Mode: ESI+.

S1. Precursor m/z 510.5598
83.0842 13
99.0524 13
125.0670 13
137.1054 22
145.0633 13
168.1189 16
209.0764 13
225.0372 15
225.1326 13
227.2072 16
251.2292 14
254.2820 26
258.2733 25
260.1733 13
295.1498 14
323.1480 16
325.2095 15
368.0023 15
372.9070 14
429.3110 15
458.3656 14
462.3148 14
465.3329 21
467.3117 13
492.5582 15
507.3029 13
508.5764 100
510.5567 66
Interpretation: Best ion formula, uncertain: C34H72NO+. A better scan would help confirm this. Much of the strong signal is not assigned to this ion. RT = 9.8 min

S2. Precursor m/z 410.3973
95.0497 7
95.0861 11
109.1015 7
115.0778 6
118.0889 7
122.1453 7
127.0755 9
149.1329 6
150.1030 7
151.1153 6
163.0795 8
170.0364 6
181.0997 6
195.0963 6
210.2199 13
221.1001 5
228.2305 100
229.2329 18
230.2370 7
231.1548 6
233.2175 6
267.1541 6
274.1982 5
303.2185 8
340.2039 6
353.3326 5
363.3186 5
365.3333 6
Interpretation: Composition C26H52NO2+; not identified further. A better scan would help confirm this. RT = 10.6 min.
Peaks: 228.2305 C14H30NO+; 210.2199 C14H28N+; 149.1329 C11H17+; 127.0755 C7H11O2+; 109.1015 C8H13+; 95.0861 C7H11+; 95.0497 C6H7O+

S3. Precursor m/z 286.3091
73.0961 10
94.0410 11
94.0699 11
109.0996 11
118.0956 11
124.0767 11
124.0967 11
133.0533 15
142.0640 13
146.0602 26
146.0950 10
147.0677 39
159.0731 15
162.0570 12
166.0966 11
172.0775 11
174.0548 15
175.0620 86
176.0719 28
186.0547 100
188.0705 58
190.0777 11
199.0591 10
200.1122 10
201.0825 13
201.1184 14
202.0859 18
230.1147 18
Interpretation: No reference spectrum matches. Formula: undetermined. RT = 10.5 min

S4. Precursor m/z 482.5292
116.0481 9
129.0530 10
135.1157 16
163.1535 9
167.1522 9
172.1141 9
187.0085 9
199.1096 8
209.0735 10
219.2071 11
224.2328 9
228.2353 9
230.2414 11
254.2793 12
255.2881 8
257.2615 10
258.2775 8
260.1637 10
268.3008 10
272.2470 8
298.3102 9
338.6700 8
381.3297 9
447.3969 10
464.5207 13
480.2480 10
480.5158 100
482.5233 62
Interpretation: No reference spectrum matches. Tentative formulas, best first: C32H68NO+ (score 0.79, explains 33%). The first would be C32H67NO as [M+H]+. If C32H68NO+: assigned ions: 464.5207 C32H66N+, 298.3102 C19H40NO+, 268.3008 C18H38N+, 258.2775 C16H36NO+. RT = 9.7 min

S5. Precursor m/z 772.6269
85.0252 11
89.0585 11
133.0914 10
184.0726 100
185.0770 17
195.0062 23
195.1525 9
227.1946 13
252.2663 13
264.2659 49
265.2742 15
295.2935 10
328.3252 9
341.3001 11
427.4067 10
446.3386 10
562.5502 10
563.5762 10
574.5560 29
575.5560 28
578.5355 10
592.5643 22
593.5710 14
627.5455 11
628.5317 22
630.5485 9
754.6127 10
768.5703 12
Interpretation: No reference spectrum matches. Formula: undetermined. Neutral losses: H2O to 754.6127, C6H12O6 to 592.5643. Small ions: 89.0585 C4H9O2+. RT = 9.7 min

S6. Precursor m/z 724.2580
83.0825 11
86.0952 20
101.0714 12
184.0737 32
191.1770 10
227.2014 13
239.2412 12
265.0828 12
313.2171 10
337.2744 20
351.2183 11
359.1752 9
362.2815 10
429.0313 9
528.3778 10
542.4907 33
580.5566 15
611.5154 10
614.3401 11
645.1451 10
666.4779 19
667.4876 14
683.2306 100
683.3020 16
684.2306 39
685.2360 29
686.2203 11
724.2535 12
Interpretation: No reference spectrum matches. Formula: undetermined. Small ions: 101.0714 C4H9N2O+, 86.0952 C5H12N+. RT = 10.0 min

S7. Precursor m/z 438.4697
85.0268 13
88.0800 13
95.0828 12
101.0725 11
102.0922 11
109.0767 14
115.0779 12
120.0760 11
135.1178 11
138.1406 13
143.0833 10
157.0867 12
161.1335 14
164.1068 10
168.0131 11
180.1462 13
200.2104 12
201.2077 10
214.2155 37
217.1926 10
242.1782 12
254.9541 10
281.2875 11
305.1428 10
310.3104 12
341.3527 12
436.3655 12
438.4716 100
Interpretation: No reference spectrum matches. Formula: undetermined. Small ions: 161.1335 C12H17+, 135.1178 C10H15+, 109.0767 C6H9N2+, 102.0922 C5H12NO+. RT = 10.7 min

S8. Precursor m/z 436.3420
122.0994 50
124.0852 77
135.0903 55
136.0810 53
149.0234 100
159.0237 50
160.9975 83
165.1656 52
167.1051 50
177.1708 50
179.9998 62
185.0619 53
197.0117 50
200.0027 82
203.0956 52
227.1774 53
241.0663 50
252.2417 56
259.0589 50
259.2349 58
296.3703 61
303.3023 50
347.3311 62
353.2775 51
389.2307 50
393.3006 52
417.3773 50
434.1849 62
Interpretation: Best ion formula, uncertain: C26H46NO4+. Much of the strong signal is not assigned to this ion. RT = 10.0 min

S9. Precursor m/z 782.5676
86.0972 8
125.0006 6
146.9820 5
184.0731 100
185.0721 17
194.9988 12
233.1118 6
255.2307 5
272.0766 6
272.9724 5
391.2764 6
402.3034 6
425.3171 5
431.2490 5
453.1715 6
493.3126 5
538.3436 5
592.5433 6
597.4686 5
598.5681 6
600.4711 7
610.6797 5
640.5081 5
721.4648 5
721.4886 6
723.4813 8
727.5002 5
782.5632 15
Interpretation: C44H81NO8P+; most likely C44H80NO8P as [M+H]+. No structure assigned. Likely class: Glycerophospholipids. RT = 9.3 min.
Peaks: 782.5632 C44H81NO8P+ precursor; 640.5081 C37H71NO5P+; 600.4711 C34H67NO5P+; 255.2307 C16H31O2+; 184.0731 C5H15NO4P+; 125.0006 C2H6O4P+; 86.0972 C5H12N+

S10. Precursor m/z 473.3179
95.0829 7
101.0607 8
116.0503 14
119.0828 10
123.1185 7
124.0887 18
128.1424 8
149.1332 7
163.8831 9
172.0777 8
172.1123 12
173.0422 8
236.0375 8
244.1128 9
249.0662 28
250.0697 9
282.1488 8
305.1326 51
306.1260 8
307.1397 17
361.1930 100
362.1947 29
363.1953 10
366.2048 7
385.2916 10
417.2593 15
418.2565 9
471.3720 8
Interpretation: Composition C29H46O3P+; not identified further. A better scan would help confirm this. RT = 10.0 min

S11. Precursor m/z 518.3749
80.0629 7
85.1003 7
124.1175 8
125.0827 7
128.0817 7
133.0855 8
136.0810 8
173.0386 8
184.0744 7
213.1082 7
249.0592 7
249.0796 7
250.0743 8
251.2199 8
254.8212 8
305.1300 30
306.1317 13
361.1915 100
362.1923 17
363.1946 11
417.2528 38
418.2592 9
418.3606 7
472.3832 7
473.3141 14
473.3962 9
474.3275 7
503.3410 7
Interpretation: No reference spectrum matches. Formula: undetermined. Neutral losses: C2H7N to 473.3141. Small ions: 85.1003 C6H13+. RT = 10.0 min

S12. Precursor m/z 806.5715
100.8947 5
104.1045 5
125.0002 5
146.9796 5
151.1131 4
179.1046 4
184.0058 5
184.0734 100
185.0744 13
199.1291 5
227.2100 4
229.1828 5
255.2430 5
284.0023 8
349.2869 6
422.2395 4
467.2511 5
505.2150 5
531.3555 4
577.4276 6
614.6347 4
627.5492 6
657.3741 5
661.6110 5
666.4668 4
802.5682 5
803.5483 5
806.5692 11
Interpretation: Probably PC 38:6, C46H80NO8P, as [M+H]+. RT = 10.1 min.
Peaks: 806.5692 C46H81NO8P+ precursor; 661.6110 C43H81O4+; 184.0734 C5H15NO4P+; 125.0002 C2H6O4P+

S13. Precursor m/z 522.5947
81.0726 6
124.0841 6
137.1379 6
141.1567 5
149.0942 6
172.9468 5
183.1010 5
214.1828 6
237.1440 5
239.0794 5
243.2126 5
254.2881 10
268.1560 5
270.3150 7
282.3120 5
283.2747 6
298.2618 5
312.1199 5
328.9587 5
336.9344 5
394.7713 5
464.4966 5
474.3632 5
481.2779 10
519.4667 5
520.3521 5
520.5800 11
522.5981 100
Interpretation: Best ion formula, uncertain: C36H76N+. A better scan would help confirm this. RT = 10.1 min

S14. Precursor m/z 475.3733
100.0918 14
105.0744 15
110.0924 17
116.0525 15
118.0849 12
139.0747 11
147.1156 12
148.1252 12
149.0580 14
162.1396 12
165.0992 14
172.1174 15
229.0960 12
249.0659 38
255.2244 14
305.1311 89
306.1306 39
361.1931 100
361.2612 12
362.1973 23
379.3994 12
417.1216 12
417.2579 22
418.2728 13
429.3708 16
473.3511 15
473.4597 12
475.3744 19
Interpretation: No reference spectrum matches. Formula: undetermined. Small ions: 118.0849 C5H12NO2+. RT = 10.0 min

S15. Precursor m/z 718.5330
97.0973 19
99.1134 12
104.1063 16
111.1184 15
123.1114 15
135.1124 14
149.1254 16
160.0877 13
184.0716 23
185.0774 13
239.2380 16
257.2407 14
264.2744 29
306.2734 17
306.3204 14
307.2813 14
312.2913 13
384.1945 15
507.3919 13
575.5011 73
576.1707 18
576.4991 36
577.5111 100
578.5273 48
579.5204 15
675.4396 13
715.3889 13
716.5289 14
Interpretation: Best ion formula, uncertain: C39H77NO8P+. Likely class: Glycerophospholipids. A better scan would help confirm this. RT = 10.5 min.
Peaks: 578.5273 C33H73NO4P+; 576.4991 C36H66NO4+; 575.5011 C37H67O4+; 312.2913 C19H38NO2+; 239.2380 C16H31O+; 184.0716 C5H15NO4P+; 104.1063 C5H14NO+

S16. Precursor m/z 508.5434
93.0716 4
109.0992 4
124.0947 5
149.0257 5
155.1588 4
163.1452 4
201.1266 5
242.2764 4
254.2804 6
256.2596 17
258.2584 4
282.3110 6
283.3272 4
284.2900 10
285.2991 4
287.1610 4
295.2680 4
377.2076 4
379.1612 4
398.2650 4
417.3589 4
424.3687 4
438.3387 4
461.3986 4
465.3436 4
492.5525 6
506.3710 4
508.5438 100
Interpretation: Best ion formula, uncertain: C34H70NO+. A better scan would help confirm this. RT = 10.3 min

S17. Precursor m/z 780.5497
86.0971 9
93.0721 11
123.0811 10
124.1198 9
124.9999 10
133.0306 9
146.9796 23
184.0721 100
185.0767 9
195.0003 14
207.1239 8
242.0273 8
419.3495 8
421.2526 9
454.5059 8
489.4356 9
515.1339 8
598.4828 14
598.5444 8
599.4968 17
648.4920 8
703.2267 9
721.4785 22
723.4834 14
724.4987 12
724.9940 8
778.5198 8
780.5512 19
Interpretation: Probably PC 36:5, C44H78NO8P, as [M+H]+. RT = 9.4 min.
Peaks: 780.5512 C44H79NO8P+ precursor; 724.4987 C41H73O8P+•; 723.4834 C40H70NO8P+•; 721.4785 C41H70O8P+; 419.3495 C27H47O3+; 207.1239 C9H19O5+; 184.0721 C5H15NO4P+; 124.9999 C2H6O4P+; 123.0811 C8H11O+; 86.0971 C5H12N+

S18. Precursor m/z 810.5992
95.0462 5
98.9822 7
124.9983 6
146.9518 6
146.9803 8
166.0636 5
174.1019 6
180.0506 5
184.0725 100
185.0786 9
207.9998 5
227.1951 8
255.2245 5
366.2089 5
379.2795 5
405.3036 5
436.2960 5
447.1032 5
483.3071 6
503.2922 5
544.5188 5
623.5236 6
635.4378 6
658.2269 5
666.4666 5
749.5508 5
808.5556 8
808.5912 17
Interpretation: Probably PC 38:4, C46H84NO8P, as [M+H]+. RT = 9.7 min.
Peaks: 749.5508 C44H78O7P+; 483.3071 C23H48O8P+; 207.9998 C5H7NO6P+; 184.0725 C5H15NO4P+

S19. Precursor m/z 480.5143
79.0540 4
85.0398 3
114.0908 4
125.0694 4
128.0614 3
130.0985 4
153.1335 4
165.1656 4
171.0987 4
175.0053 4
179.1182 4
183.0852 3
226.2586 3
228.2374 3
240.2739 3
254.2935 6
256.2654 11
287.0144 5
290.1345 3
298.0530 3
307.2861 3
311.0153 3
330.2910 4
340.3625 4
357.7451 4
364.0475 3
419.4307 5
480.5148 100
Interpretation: Best ion formula, uncertain: C32H66NO+. RT = 9.3 min

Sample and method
Sample origin: Pseudomonas aeruginosa
Acquired on: maXis
Study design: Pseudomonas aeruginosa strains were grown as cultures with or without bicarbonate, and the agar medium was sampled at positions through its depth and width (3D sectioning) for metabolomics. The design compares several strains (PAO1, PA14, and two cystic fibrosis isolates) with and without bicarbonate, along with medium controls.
Sample metadata: treatment: bicarbonate; strain: PACF09
Data set: Bicarbonate and Pseudomonas 3D
Tags: 3D Microbial culture
